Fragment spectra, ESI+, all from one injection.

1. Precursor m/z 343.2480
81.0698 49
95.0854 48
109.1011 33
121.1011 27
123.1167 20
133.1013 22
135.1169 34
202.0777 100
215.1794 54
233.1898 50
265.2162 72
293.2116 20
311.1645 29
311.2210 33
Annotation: Ion C19H35O5+, likely [M+H]+ of C19H34O5; structure open. RT = 10.0 min.
Fragment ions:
  81.0698 C6H9+
  95.0854 C7H11+
  109.1011 C8H13+
  121.1011 C9H13+
  123.1167 C9H15+
  133.1013 C10H13+
  135.1169 C10H15+
  215.1794 C16H23+
  233.1898 C16H25O+
  265.2162 C17H29O2+ loss of C2H6O3
  293.2116 C18H29O3+ loss of CH6O2
  311.2210 C18H31O4+ loss of CH4O

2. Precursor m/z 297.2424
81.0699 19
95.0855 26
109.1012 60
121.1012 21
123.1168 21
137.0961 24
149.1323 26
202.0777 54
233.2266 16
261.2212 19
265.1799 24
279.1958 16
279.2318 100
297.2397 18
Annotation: Ion C18H33O3+, likely [M+H]+ of C18H32O3; structure open. RT = 9.7 min.
Fragment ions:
  81.0699 C6H9+
  95.0855 C7H11+
  109.1012 C8H13+
  121.1012 C9H13+
  123.1168 C9H15+
  137.0961 C9H13O+
  149.1323 C11H17+
  233.2266 C17H29+ loss of CH2O2 + H2O
  261.2212 C18H29O+ loss of 2 H2O
  279.2318 C18H31O2+ loss of H2O
  297.2397 C18H33O3+ precursor

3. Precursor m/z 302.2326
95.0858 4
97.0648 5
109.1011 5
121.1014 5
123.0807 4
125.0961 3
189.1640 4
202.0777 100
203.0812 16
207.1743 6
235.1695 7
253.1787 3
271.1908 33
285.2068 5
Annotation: Ion C16H32NO4+, likely [M+NH4]+ of C16H28O4; structure open. Some main peaks are unassigned, so the spectrum may be mixed. RT = 9.8 min

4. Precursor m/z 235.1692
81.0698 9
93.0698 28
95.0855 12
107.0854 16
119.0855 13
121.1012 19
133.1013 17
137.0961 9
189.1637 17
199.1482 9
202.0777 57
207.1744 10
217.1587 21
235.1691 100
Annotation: Ion C15H23O2+, likely [M+H]+ of C15H22O2; structure open. RT = 9.7 min.
Ranked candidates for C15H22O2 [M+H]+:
  Valerenic acid, CC(=CC1CCC(C)C2CCC(C)=C12)C(=O)O 16%
  Zizanoic acid, C=C1C2CCC(C(=O)O)C23CCC(C3)C1(C)C 7%
  9-phenyl nonanoic acid, O=C(O)CCCCCCCCc1ccccc1 4%
  something else 73%
Fragment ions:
  81.0698 C6H9+
  93.0698 C7H9+
  95.0855 C7H11+
  107.0854 C8H11+
  119.0855 C9H11+
  121.1012 C9H13+
  133.1013 C10H13+
  137.0961 C9H13O+ loss of C6H10O
  189.1637 C14H21+ loss of CH2O2
  199.1482 C15H19+ loss of 2 H2O
  207.1744 C14H23O+ loss of CO
  217.1587 C15H21O+ loss of H2O
  235.1691 C15H23O2+ precursor

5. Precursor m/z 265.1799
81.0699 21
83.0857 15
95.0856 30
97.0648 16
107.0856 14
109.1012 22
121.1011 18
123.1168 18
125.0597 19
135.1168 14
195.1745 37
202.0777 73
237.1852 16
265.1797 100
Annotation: Ion formula C16H25O3+; adduct and structure open. RT = 10.0 min.
Fragment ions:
  81.0699 C6H9+
  83.0857 C6H11+
  95.0856 C7H11+
  97.0648 C6H9O+
  107.0856 C8H11+
  109.1012 C8H13+
  121.1011 C9H13+
  123.1168 C9H15+
  125.0597 C7H9O2+
  135.1168 C10H15+
  195.1745 C13H23O+ loss of C3H2O2
  237.1852 C15H25O2+ loss of CO
  265.1797 C16H25O3+ precursor

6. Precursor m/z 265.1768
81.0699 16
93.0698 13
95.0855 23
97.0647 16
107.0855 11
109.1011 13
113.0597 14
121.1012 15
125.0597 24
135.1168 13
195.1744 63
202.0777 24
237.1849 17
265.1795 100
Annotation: Low-mass fragments fit 113.0597 C6H9O2+, 109.1011 C8H13+, 97.0647 C6H9O+, 95.0855 C7H11+, 81.0699 C6H9+. RT = 9.9 min

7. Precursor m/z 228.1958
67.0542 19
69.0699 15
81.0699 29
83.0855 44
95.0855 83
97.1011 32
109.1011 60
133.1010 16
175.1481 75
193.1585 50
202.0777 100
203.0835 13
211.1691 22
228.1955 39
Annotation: Ion formula C13H26NO2+; adduct and structure open. RT = 9.9 min.
Fragment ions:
  67.0542 C5H7+
  69.0699 C5H9+
  81.0699 C6H9+
  83.0855 C6H11+
  95.0855 C7H11+
  97.1011 C7H13+
  109.1011 C8H13+
  133.1010 C10H13+ loss of C3H13NO2
  175.1481 C13H19+ loss of 2 H2O + NH3
  193.1585 C13H21O+ loss of H2O + NH3
  211.1691 C13H23O2+ loss of NH3
  228.1955 C13H26NO2+ precursor

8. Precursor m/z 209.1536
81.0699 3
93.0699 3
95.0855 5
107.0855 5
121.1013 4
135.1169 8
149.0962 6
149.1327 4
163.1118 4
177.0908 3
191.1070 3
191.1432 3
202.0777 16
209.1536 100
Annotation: Ion C13H21O2+, likely [M+H]+ of C13H20O2; structure open. RT = 9.8 min.
Fragment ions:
  81.0699 C6H9+
  93.0699 C7H9+
  95.0855 C7H11+
  107.0855 C8H11+
  121.1013 C9H13+ loss of C4H8O2
  135.1169 C10H15+ loss of C3H6O2
  149.0962 C10H13O+ loss of C3H8O
  149.1327 C11H17+ loss of C2H4O2
  163.1118 C11H15O+ loss of C2H6O
  191.1432 C13H19O+ loss of H2O
  209.1536 C13H21O2+ precursor

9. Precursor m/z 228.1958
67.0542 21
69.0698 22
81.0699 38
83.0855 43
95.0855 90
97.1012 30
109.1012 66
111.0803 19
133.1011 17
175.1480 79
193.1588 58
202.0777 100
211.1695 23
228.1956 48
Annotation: Ion formula C13H26NO2+; adduct and structure open. RT = 9.8 min.
Fragment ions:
  67.0542 C5H7+
  69.0698 C5H9+
  81.0699 C6H9+
  83.0855 C6H11+
  95.0855 C7H11+
  97.1012 C7H13+
  109.1012 C8H13+
  111.0803 C7H11O+
  133.1011 C10H13+ loss of C3H13NO2
  175.1480 C13H19+ loss of 2 H2O + NH3
  193.1588 C13H21O+ loss of H2O + NH3
  211.1695 C13H23O2+ loss of NH3
  228.1956 C13H26NO2+ precursor

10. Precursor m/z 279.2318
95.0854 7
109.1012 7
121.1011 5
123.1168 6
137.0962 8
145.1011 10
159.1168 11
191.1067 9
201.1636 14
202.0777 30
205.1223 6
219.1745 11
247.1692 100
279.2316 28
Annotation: Ion formula C18H31O2+; adduct and structure open. Some main peaks are unassigned, so the spectrum may be mixed. RT = 9.9 min

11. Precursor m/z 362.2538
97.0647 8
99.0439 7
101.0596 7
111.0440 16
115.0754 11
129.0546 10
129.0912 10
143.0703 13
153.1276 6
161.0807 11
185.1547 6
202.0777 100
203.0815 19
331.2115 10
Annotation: Ion formula C18H36NO6+; adduct and structure open. This scan alone may not settle the call. Some main peaks are unassigned, so the spectrum may be mixed. RT = 10.0 min

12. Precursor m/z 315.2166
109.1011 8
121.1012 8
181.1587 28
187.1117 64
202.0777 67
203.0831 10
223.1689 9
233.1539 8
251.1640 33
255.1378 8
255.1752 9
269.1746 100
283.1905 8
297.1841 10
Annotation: Ion formula probably C17H31O5+. RT = 9.6 min.
Fragment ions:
  109.1011 C8H13+
  121.1012 C9H13+
  181.1587 C12H21O+
  223.1689 C14H23O2+ loss of C3H8O3
  233.1539 C15H21O2+ loss of C2H10O3
  251.1640 C15H23O3+ loss of C2H8O2
  269.1746 C15H25O4+ loss of C2H6O
  283.1905 C16H27O4+ loss of CH4O

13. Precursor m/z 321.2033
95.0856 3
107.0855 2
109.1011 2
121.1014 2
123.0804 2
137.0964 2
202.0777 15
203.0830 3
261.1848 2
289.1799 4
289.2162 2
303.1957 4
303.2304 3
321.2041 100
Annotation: Ion formula probably C17H30NaO4+. Another ion of the same compound would help confirm this. RT = 9.6 min

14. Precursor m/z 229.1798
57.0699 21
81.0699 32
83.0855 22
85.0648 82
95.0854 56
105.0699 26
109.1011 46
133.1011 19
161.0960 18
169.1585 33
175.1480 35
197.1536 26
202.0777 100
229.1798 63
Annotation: Ion C13H25O3+, likely [M+H]+ of C13H24O3; structure open. RT = 9.8 min.
Fragment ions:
  57.0699 C4H9+
  81.0699 C6H9+
  83.0855 C6H11+
  85.0648 C5H9O+
  95.0854 C7H11+
  105.0699 C8H9+
  109.1011 C8H13+
  133.1011 C10H13+ loss of C3H12O3
  169.1585 C11H21O+ loss of C2H4O2
  175.1480 C13H19+ loss of 3 H2O
  197.1536 C12H21O2+ loss of CH4O
  229.1798 C13H25O3+ precursor

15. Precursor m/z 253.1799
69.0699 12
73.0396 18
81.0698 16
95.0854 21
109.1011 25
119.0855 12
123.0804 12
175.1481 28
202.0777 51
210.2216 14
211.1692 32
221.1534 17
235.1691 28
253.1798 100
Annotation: Ion C15H25O3+, likely [M+H]+ of C15H24O3; structure open. RT = 9.7 min.
Fragment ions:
  69.0699 C5H9+
  81.0698 C6H9+
  95.0854 C7H11+
  109.1011 C8H13+
  119.0855 C9H11+
  175.1481 C13H19+ loss of C2H6O3
  211.1692 C13H23O2+ loss of C2H2O
  221.1534 C14H21O2+ loss of CH4O
  235.1691 C15H23O2+ loss of H2O
  253.1798 C15H25O3+ precursor

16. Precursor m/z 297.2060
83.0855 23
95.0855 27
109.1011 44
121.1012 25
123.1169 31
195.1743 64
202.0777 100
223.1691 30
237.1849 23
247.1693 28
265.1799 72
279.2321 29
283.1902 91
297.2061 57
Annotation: Ion formula probably C17H29O4+. RT = 9.9 min.
Fragment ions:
  83.0855 C6H11+
  95.0855 C7H11+
  109.1011 C8H13+
  121.1012 C9H13+
  123.1169 C9H15+
  195.1743 C13H23O+
  223.1691 C14H23O2+ loss of C3H6O2
  237.1849 C15H25O2+ loss of C2H4O2
  247.1693 C16H23O2+ loss of CH6O2
  265.1799 C16H25O3+ loss of CH4O
  283.1902 C16H27O4+ loss of CH2
  297.2061 C17H29O4+ precursor

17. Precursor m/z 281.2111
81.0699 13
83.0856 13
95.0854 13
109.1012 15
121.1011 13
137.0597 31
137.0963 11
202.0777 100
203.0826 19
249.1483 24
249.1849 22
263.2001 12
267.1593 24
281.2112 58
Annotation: Ion C17H29O3+, likely [M+H]+ of C17H28O3; structure open. RT = 9.7 min

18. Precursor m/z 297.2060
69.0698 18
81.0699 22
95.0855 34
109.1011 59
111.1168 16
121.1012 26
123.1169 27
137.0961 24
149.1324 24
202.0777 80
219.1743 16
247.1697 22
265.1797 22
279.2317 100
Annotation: Ion formula C17H29O4+; adduct and structure open. RT = 9.7 min.
Fragment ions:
  69.0698 C5H9+
  81.0699 C6H9+
  95.0855 C7H11+
  109.1011 C8H13+
  111.1168 C8H15+
  121.1012 C9H13+
  123.1169 C9H15+
  137.0961 C9H13O+
  149.1324 C11H17+
  219.1743 C15H23O+ loss of C2H6O3
  247.1697 C16H23O2+ loss of CH6O2
  265.1797 C16H25O3+ loss of CH4O

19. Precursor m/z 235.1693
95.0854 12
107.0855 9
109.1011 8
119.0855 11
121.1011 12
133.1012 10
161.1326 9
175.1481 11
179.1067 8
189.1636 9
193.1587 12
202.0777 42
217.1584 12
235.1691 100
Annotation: Ion formula C15H23O2+; adduct and structure open. RT = 9.9 min.
Fragment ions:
  95.0854 C7H11+
  107.0855 C8H11+
  109.1011 C8H13+
  119.0855 C9H11+
  121.1011 C9H13+
  133.1012 C10H13+
  161.1326 C12H17+ loss of C3H6O2
  175.1481 C13H19+ loss of C2H4O2
  179.1067 C11H15O2+ loss of C4H8
  189.1636 C14H21+ loss of CH2O2
  193.1587 C13H21O+ loss of C2H2O
  217.1584 C15H21O+ loss of H2O
  235.1691 C15H23O2+ precursor

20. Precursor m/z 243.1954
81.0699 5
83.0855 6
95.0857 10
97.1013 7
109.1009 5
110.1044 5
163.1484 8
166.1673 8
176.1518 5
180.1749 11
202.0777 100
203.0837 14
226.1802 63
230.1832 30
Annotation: Ion C14H27O3+, likely [M+H]+ of C14H26O3; structure open. Some main peaks are unassigned, so the spectrum may be mixed. RT = 9.7 min

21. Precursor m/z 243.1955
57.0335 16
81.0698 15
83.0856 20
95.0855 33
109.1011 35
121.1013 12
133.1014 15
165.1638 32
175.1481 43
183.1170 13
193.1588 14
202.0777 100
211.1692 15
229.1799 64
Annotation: Ion C14H27O3+, likely [M+H]+ of C14H26O3; structure open. RT = 9.7 min.
Ranked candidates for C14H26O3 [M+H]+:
  methyl 11-oxotridecanoate, CCC(=O)CCCCCCCCCC(=O)OC 13%
  something else 87%
Fragment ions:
  57.0335 C3H5O+
  81.0698 C6H9+
  83.0856 C6H11+
  95.0855 C7H11+
  109.1011 C8H13+
  121.1013 C9H13+
  133.1014 C10H13+
  165.1638 C12H21+ loss of C2H6O3
  175.1481 C13H19+ loss of CH8O3
  193.1588 C13H21O+ loss of CH6O2
  211.1692 C13H23O2+ loss of CH4O
  229.1799 C13H25O3+ loss of CH2

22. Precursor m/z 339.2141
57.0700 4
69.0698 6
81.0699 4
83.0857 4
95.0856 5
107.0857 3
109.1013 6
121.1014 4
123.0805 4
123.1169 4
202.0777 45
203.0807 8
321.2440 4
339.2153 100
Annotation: Low-mass fragments fit 123.1169 C9H15+, 121.1014 C9H13+, 109.1013 C8H13+, 107.0857 C8H11+, 95.0856 C7H11+, 83.0857 C6H11+, 81.0699 C6H9+, 69.0698 C5H9+, 57.0700 C4H9+. RT = 9.7 min

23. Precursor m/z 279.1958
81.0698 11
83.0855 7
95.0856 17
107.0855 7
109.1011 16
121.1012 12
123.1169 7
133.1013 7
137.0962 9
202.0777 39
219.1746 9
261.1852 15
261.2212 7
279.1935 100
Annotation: Losses from the precursor: H2O to 261.1852, C2H4O2 to 219.1746. Low-mass fragments fit 137.0962 C9H13O+, 133.1013 C10H13+, 123.1169 C9H15+, 121.1012 C9H13+, 109.1011 C8H13+, 107.0855 C8H11+, 95.0856 C7H11+, 83.0855 C6H11+, 81.0698 C6H9+. RT = 10.0 min

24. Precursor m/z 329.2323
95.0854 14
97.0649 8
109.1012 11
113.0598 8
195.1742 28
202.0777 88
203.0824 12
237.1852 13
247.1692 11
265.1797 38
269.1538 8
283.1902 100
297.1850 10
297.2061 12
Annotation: Ion C18H33O5+, likely [M+H]+ of C18H32O5; structure open. RT = 10.0 min.
Fragment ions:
  95.0854 C7H11+
  97.0649 C6H9O+
  109.1012 C8H13+
  113.0598 C6H9O2+
  195.1742 C13H23O+
  237.1852 C15H25O2+ loss of C3H8O3
  247.1692 C16H23O2+ loss of C2H10O3
  265.1797 C16H25O3+ loss of C2H8O2
  283.1902 C16H27O4+ loss of C2H6O
  297.2061 C17H29O4+ loss of CH4O

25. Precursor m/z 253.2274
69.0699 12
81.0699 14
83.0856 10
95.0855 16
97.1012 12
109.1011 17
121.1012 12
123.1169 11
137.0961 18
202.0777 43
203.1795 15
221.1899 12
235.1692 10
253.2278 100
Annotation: Ion formula probably C15H29N2O+. This spectrum alone may not be enough to confirm it. RT = 9.8 min.
Fragment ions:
  69.0699 C5H9+
  81.0699 C6H9+
  83.0856 C6H11+
  95.0855 C7H11+
  97.1012 C7H13+
  109.1011 C8H13+
  121.1012 C9H13+
  123.1169 C9H15+
  137.0961 C9H13O+
  253.2278 C15H29N2O+ precursor

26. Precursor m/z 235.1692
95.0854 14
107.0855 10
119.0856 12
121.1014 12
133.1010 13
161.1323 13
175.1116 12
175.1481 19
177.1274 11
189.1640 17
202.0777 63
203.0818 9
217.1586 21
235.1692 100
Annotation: Ion formula C15H23O2+; adduct and structure open. RT = 9.6 min.
Fragment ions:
  95.0854 C7H11+
  107.0855 C8H11+
  119.0856 C9H11+
  121.1014 C9H13+
  133.1010 C10H13+
  161.1323 C12H17+ loss of C3H6O2
  175.1116 C12H15O+ loss of C3H8O
  175.1481 C13H19+ loss of C2H4O2
  177.1274 C12H17O+ loss of C3H6O
  189.1640 C14H21+ loss of CH2O2
  217.1586 C15H21O+ loss of H2O
  235.1692 C15H23O2+ precursor

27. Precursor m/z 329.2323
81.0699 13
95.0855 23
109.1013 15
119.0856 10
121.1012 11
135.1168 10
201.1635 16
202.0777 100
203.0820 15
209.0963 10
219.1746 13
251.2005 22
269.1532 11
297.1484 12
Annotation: Ion C18H33O5+, likely [M+H]+ of C18H32O5; structure open. RT = 9.8 min

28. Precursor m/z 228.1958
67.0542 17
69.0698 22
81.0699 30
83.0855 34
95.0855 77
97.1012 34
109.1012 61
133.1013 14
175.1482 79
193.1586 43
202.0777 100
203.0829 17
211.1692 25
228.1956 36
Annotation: Ion formula C13H26NO2+; adduct and structure open. RT = 9.6 min.
Fragment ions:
  67.0542 C5H7+
  69.0698 C5H9+
  81.0699 C6H9+
  83.0855 C6H11+
  95.0855 C7H11+
  97.1012 C7H13+
  109.1012 C8H13+
  133.1013 C10H13+ loss of C3H13NO2
  175.1482 C13H19+ loss of 2 H2O + NH3
  193.1586 C13H21O+ loss of H2O + NH3
  211.1692 C13H23O2+ loss of NH3
  228.1956 C13H26NO2+ precursor

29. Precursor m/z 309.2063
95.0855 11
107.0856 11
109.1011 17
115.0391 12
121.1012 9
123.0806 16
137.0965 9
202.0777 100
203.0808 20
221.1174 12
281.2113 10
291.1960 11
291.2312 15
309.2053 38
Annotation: Ion C18H29O4+, likely [M+H]+ of C18H28O4; structure open. RT = 9.9 min

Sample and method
Listed for the study as a whole: Synechococcus, environmental samples
Acquired on: Orbitrap Exploris 480
Material: marine DOM extract only
Method: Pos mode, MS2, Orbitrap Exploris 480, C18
Study: DOM Interlab Ring Trial LCMS - Lab 26
Repository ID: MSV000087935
